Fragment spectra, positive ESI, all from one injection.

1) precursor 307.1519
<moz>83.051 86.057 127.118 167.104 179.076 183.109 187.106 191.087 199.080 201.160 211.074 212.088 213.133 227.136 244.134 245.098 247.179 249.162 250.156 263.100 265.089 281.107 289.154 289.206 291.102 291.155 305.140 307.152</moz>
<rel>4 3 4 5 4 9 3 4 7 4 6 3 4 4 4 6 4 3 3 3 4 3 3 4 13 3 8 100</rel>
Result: Ion formula probably C17H23O5+. This scan alone may not settle the call. Retention 3.1 min.

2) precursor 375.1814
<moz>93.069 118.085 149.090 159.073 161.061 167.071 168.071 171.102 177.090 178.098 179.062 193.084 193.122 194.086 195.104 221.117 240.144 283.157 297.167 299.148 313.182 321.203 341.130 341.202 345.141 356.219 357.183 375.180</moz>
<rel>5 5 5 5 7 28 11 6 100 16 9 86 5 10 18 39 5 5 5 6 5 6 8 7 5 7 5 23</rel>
<ion>"C7H9+" "" "" "" "C10H9O2+" "C9H11O3+" "" "C9H15O3+" "C11H13O2+" "" "" "" "C12H17O2+" "" "" "C13H17O3+" "" "" "" "C15H23O6+" "C20H25O3+" "" "" "" "" "" "" "C21H27O6+ precursor"</ion>
Result: Ion formula probably C21H27O6+. Retention 3.1 min.
Possible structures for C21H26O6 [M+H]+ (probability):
- C=CCc1cc(OC)c(OC(C)C(O)c2ccc(O)c(OC)c2)c(OC)c1, p=0.34
- COc1cc(C2CC2c2cc(OC)c(OC)c(OC)c2)cc(OC)c1OC, p=0.03
- none of these, p=0.63

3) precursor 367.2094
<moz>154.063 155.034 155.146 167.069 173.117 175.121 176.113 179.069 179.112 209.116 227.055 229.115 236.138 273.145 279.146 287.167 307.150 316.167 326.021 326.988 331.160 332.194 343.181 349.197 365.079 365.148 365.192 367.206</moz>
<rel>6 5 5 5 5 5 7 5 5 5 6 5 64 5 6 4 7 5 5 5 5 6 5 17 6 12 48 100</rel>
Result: Candidate ion formulas, none certain: C18H32NaO6+ (score 0.10, explains 67%). Retention 3.1 min.

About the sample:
Sample origin: Homo sapiens
MS platform: maXis
Study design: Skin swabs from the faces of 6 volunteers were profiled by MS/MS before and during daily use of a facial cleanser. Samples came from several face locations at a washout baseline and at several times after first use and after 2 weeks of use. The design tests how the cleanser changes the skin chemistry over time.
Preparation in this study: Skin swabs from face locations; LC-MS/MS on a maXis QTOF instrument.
Run details: time: day 1, 4 hours after first use; treatment: Colgate facial cleanser; material: facial skin swab
Dataset: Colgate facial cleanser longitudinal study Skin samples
